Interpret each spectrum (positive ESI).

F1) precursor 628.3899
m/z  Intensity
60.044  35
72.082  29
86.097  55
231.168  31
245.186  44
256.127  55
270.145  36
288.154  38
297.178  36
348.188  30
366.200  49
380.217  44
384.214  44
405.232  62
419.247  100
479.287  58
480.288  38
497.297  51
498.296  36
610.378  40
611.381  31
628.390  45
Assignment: Best ion formula, uncertain: C30H54N5O9+. (p = 0.60). Retention 2.1 min.
Peaks: 628.390 C30H54N5O9+ (precursor) | 610.378 C30H52N5O8+ (H2O lost) | 498.296 C28H40N3O5+ | 419.247 C18H35N4O7+ | 405.232 C17H33N4O7+ | 384.214 C18H30N3O6+ | 288.154 C12H22N3O5+ | 270.145 C12H20N3O4+ | 256.127 C11H18N3O4+ | 245.186 C12H25N2O3+ | 86.097 C5H12N+ | 72.082 C4H10N+ | 60.044 C2H6NO+

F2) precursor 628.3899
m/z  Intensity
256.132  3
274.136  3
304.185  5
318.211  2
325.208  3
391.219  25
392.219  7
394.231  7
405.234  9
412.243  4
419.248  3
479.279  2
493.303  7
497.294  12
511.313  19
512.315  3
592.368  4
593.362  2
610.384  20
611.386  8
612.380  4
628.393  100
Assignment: Best ion formula, uncertain: C30H54N5O9+. (p = 0.55). Retention 2.1 min.
Peaks: 628.393 C30H54N5O9+ (precursor) | 610.384 C30H52N5O8+ (H2O lost) | 592.368 C30H50N5O7+ (2 H2O lost) | 511.313 C25H43N4O7+ | 419.248 C18H35N4O7+ | 392.219 C20H30N3O5+ | 318.211 C13H28N5O4+ | 304.185 C13H26N3O5+ | 256.132 C16H18NO2+

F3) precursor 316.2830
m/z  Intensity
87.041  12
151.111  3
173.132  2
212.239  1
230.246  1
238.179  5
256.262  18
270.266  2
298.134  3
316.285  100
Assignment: Composition C18H38NO3+; not identified further. A better scan would help confirm this. (p = 0.95). Retention 2.1 min.
Peaks: 316.285 C18H38NO3+ (precursor) | 256.262 C16H34NO+ (C2H4O2 lost) | 230.246 C14H32NO+ (C4H6O2 lost) | 173.132 C13H17+ | 151.111 C10H15O+

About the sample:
Organism: Antarctic bacteria
Instrument: Agilent QTOF
Preparation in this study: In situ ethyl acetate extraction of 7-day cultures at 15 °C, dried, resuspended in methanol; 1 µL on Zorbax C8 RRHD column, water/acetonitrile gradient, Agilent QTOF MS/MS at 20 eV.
Treatment: sodium nitroprusside (SNP)
Medium: YES
Study: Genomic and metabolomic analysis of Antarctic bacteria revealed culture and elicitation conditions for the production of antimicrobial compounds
Tags: Metabolome, Antarctic, Bacteria
Repository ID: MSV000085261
